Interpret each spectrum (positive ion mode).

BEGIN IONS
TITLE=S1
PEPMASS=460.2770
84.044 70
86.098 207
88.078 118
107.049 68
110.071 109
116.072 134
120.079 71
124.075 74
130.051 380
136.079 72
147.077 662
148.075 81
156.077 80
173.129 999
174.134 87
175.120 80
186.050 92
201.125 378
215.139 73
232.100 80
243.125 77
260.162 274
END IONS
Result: Likely formula C20H37N5O7 ([M+H]+, ion C20H38N5O7+). Retention time: 2.7 min.
Peaks: 260.162 C11H22N3O4+; 201.125 C9H17N2O3+; 175.120 C6H15N4O2+; 173.129 C8H17N2O2+; 156.077 C6H10N3O2+; 147.077 C5H11N2O3+; 130.051 C5H8NO3+; 124.075 C7H10NO+; 116.072 C5H10NO2+; 110.071 C5H8N3+; 107.049 C7H7O+; 84.044 C4H6NO+

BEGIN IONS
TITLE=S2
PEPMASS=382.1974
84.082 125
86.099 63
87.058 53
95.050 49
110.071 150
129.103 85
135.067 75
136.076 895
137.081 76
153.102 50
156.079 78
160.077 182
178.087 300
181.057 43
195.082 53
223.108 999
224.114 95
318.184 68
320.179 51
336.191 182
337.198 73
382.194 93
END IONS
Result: Likely formula C18H27N3O6 ([M+H]+, ion C18H28N3O6+). Retention time: 2.7 min.
Peaks: 318.184 C17H24N3O3+; 223.108 C11H15N2O3+; 195.082 C14H11O+; 178.087 C10H12NO2+; 160.077 C10H10NO+; 136.076 C8H10NO+; 129.103 C6H13N2O+; 110.071 C5H8N3+; 95.050 C6H7O+; 84.082 C5H10N+
Structure candidates for C18H27N3O6 [M+H]+, most likely first: Ser-Tyr-Leu, CC(C)CC(NC(=O)C(Cc1ccc(O)cc1)NC(=O)C(N)CO)C(=O)O 0.08; Ser-Tyr-Ile, CCC(C)C(NC(=O)C(Cc1ccc(O)cc1)NC(=O)C(N)CO)C(=O)O 0.07; Tyr-Ser-Leu, CC(C)CC(NC(=O)C(CO)NC(=O)C(N)Cc1ccc(O)cc1)C(=O)O 0.03; other 0.82

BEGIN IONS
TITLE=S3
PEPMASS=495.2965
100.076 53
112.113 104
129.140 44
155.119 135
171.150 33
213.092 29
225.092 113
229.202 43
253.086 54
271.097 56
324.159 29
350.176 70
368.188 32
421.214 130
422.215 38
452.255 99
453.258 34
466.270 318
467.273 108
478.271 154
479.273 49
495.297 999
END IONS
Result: Likely formula C28H38N4O4 ([M+H]+, ion C28H39N4O4+). Class: Macrolactams. Retention time: 2.8 min.
Peaks: 495.297 C28H39N4O4+ precursor; 478.271 C28H36N3O4+; 466.270 C27H36N3O4+; 452.255 C26H34N3O4+; 421.214 C25H29N2O4+; 368.188 C22H26NO4+; 350.176 C22H24NO3+; 271.097 C16H15O4+; 253.086 C16H13O3+; 229.202 C11H25N4O+; 225.092 C15H13O2+; 213.092 C14H13O2+; 171.150 C9H19N2O+; 155.119 C8H15N2O+; 129.140 C7H17N2+; 112.113 C7H14N+; 100.076 C5H10NO+
Structure candidates for C28H38N4O4 [M+H]+, most likely first: O=C1CC2NCCCNCCCCN(CCCN1)C(=O)CCc1ccc(O)c(c1)Oc1ccc2cc1 (in silico) 0.17; other 0.83

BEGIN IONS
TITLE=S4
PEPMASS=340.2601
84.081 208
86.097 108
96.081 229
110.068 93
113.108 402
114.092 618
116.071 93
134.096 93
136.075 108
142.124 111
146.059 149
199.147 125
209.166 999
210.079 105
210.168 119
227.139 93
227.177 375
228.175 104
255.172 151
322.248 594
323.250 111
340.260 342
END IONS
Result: Likely formula C18H33N3O3 ([M+H]+, ion C18H34N3O3+). Retention time: 2.8 min.
Peaks: 340.260 C18H34N3O3+ precursor; 255.172 C13H23N2O3+; 228.175 C16H22N+; 227.177 C12H23N2O2+; 227.139 C11H19N2O3+; 209.166 C12H21N2O+; 142.124 C8H16NO+; 136.075 C8H10NO+; 116.071 C5H10NO2+; 114.092 C6H12NO+; 113.108 C6H13N2+; 96.081 C6H10N+; 86.097 C5H12N+; 84.081 C5H10N+
Structure candidates for C18H33N3O3 [M+H]+, most likely first: CC1CCCN1C(=O)C(NC(=O)CN1CCC(O)CC1)C(C)(C)C 0.15; CCC(C)C1NC(=O)C(CC(C)C)NC(=O)C(CC(C)C)NC1=O (in silico) 0.03; other 0.82

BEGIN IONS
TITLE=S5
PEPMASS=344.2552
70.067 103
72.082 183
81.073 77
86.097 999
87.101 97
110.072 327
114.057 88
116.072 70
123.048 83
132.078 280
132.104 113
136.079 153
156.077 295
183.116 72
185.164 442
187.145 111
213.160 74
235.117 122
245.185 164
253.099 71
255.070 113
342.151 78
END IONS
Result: Best ion formula, uncertain: C17H34N3O4+. Retention time: 3.2 min.
Peaks: 213.160 C11H21N2O2+; 187.145 C9H19N2O2+; 156.077 C6H10N3O2+; 116.072 C5H10NO2+; 110.072 C5H8N3+; 86.097 C5H12N+; 72.082 C4H10N+
Structure candidates for C17H33N3O4 [M+H]+, most likely first: Leu-Val-Ile, CCC(C)C(NC(=O)C(NC(=O)C(N)CC(C)C)C(C)C)C(=O)O 0.10; Ile-Val-Leu, CCC(C)C(N)C(=O)NC(C(=O)NC(CC(C)C)C(=O)O)C(C)C 0.05; Leu-Val-Leu, CC(C)CC(N)C(=O)NC(C(=O)NC(CC(C)C)C(=O)O)C(C)C 0.04; other 0.81

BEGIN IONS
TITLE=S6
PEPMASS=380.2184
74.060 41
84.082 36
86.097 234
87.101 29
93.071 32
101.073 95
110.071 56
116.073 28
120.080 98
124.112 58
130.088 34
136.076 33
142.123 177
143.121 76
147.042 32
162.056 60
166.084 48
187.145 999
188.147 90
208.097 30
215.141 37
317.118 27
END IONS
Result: Tentatively Thr-Ile-Phe, CCC(C)C(NC(=O)C(N)C(C)O)C(=O)NC(Cc1ccccc1)C(=O)O or a related isomer (C19H29N3O5, [M+H]+). Class: Polypeptides. Retention time: 3.1 min.
Peaks: 187.145 C9H19N2O2+; 166.084 C4H12N3O4+; 162.056 C9H8NO2+; 142.123 C8H16NO+; 124.112 C8H14N+; 86.097 C5H12N+; 74.060 C3H8NO+
Structure candidates for C19H29N3O5 [M+H]+, most likely first: Thr-Ile-Phe, CCC(C)C(NC(=O)C(N)C(C)O)C(=O)NC(Cc1ccccc1)C(=O)O 0.44; Thr-Leu-Phe, CC(C)CC(NC(=O)C(N)C(C)O)C(=O)NC(Cc1ccccc1)C(=O)O 0.07; other 0.49

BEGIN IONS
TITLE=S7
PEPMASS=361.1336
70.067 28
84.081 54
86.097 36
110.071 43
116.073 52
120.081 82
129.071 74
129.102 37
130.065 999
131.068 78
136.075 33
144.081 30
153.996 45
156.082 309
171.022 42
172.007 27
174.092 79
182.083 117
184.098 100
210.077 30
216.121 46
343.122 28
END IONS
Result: Low-mass fragments fit 156.082 C11H10N+, 130.065 C9H8N+, 129.071 C10H9+, 120.081 C8H10N+, 84.081 C5H10N+. Possible markers: 130.065 (indole methylene). Retention time: 2.7 min.

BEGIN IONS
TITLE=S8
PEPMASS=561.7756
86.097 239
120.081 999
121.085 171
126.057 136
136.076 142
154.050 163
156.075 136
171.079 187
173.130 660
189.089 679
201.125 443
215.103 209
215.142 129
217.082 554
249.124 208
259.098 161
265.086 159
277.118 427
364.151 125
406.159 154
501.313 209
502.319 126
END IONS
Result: Low-mass fragments fit 120.081 C8H10N+, 86.097 C5H12N+. Possible markers: 120.081 (phenylalanine immonium), 86.097 (leucine or isoleucine immonium). Retention time: 3.1 min.

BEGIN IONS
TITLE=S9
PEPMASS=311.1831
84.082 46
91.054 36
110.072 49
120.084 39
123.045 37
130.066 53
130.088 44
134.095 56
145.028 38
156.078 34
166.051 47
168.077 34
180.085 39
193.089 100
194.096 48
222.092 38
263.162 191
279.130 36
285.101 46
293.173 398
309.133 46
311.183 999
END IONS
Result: Ranked ion formulas (unconfirmed): C13H23N6O3+ (score 0.65, explains 51%). If right, neutral C13H22N6O3, [M+H]+. Under C13H23N6O3+: fragments: 293.173 C13H21N6O2+, 263.162 C12H19N6O+, 168.077 C7H10N3O2+, 166.051 C8H8NO3+, 156.078 C6H10N3O2+, 145.028 C9H5O2+, 130.066 C9H8N+, 123.045 C7H7O2+, 110.072 C5H8N3+, 91.054 C7H7+, 84.082 C5H10N+. Mass differences fit H2O to 293.173. Retention time: 2.9 min.

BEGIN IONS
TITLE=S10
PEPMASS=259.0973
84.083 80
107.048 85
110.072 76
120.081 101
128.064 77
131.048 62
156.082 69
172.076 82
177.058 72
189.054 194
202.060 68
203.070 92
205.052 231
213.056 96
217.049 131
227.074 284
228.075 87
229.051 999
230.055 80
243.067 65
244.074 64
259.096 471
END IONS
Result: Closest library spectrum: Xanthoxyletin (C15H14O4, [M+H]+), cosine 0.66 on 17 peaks; too weak to name it. Low-mass fragments fit 156.082 C11H10N+, 120.081 C8H10N+. Retention time: 2.7 min.

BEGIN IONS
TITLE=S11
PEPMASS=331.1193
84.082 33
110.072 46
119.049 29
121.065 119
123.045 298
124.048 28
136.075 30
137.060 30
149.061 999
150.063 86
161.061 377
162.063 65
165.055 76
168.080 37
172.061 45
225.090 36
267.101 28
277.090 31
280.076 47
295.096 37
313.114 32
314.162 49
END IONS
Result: Likely formula C18H18O6 ([M+H]+, ion C18H19O6+). This scan alone may not settle the call. Retention time: 3.2 min.
Peaks: 165.055 C9H9O3+; 161.061 C10H9O2+; 149.061 C9H9O2+; 123.045 C7H7O2+; 121.065 C8H9O+
Structure candidates for C18H18O6 [M+H]+, most likely first: 3,4-bis[(3,4-dihydroxyphenyl)methyl]oxolan-2-one, O=C1OCC(Cc2ccc(O)c(O)c2)C1Cc1ccc(O)c(O)c1 0.09; O=C1OCC(Cc2cc(O)cc(O)c2)C1Cc1cc(O)cc(O)c1 (in silico) 0.04; other 0.87

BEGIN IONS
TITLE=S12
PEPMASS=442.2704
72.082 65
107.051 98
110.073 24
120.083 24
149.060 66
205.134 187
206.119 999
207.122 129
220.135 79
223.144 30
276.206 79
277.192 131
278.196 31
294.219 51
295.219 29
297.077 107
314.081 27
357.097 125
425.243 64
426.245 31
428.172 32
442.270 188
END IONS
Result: Likely formula C25H35N3O4 ([M+H]+, ion C25H36N3O4+). Class: Phenols. Retention time: 3.1 min.
Peaks: 442.270 C25H36N3O4+ precursor; 425.243 C25H33N2O4+; 294.219 C16H28N3O2+; 277.192 C16H25N2O2+; 220.135 C13H18NO2+; 206.119 C12H16NO2+; 205.134 C12H17N2O+; 149.060 C9H9O2+; 107.051 C7H7O+; 72.082 C4H10N+
Structure candidates for C25H35N3O4 [M+H]+, most likely first: NCCCCN(CCCNC(=O)CCc1ccc(O)cc1)C(=O)CCc1ccc(O)cc1 (in silico) 0.11; O=C(CCc1ccc(O)cc1)NCCCCNCCCNC(=O)CCc1ccc(O)cc1 (in silico) 0.05; other 0.84

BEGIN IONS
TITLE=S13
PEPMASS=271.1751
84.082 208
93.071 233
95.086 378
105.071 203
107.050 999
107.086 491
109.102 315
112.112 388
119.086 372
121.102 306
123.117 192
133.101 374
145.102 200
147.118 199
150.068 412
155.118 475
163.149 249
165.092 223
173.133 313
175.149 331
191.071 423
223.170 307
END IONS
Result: Low-mass fragments fit 123.117 C9H15+, 121.102 C9H13+, 112.112 C7H14N+, 109.102 C8H13+, 95.086 C7H11+, 93.071 C7H9+. Retention time: 2.9 min.

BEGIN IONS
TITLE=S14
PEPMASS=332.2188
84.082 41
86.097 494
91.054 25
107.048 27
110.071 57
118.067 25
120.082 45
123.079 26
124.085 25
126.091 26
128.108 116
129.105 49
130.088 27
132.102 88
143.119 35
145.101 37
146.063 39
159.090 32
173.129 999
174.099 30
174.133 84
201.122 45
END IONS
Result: Tentatively Ser-Ile-Leu, CCC(C)C(NC(=O)C(N)CO)C(=O)NC(CC(C)C)C(=O)O or a related isomer (C15H29N3O5, [M+H]+). Class: Carboxylic acids and derivatives. Retention time: 3.0 min.
Peaks: 173.129 C8H17N2O2+; 132.102 C6H14NO2+; 128.108 C7H14NO+; 120.082 C8H10N+; 110.071 C5H8N3+; 86.097 C5H12N+
Structure candidates for C15H29N3O5 [M+H]+, most likely first: Ser-Ile-Ile, CCC(C)C(NC(=O)C(NC(=O)C(N)CO)C(C)CC)C(=O)O 0.16; Ser-Ile-Leu, CCC(C)C(NC(=O)C(N)CO)C(=O)NC(CC(C)C)C(=O)O 0.10; Ser-Leu-Leu, CC(C)CC(NC(=O)C(CC(C)C)NC(=O)C(N)CO)C(=O)O 0.04; Ser-Leu-Ile, CCC(C)C(NC(=O)C(CC(C)C)NC(=O)C(N)CO)C(=O)O 0.04; other 0.66

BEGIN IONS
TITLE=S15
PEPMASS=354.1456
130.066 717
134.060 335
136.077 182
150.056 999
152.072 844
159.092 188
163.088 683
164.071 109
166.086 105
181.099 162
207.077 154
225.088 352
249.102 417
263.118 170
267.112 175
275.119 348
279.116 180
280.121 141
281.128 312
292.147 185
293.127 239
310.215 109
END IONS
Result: Likely formula C19H19N3O4 ([M+H]+, ion C19H20N3O4+). Retention time: 2.8 min.
Peaks: 292.147 C18H18N3O+; 280.121 C17H16N2O2+•; 275.119 C18H15N2O+; 263.118 C17H15N2O+; 249.102 C16H13N2O+; 225.088 C10H13N2O4+; 207.077 C10H11N2O3+; 181.099 C9H13N2O2+; 166.086 C9H12NO2+; 164.071 C9H10NO2+; 163.088 C9H11N2O+; 159.092 C10H11N2+; 152.072 C8H10NO2+; 150.056 C8H8NO2+; 136.077 C8H10NO+; 134.060 C8H8NO+; 130.066 C9H8N+
Structure candidates for C19H19N3O4 [M+H]+, most likely first: Cc1ncc(CO)c(C2NC(C(=O)O)Cc3c2[nH]c2ccccc32)c1O 0.46; Cc1ncc(CO)c(C=NC(Cc2c[nH]c3ccccc23)C(=O)O)c1O 0.09; O=C(O)C1=CC(=CC=NC(Cc2c[nH]c3ccccc23)C(=O)O)CCN1 0.03; other 0.42

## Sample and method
Source: Mus musculus
MS platform: maXis
Study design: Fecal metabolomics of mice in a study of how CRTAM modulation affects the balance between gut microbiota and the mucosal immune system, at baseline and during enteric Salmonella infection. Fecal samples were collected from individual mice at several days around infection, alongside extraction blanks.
Time: day 10
Method: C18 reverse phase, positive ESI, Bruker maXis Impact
Health: healthy
Sex: female
Material: feces
Treatment: Salmonella infection
Extract: 50% methanol
Project: SEED - Mouse Fecal Samples
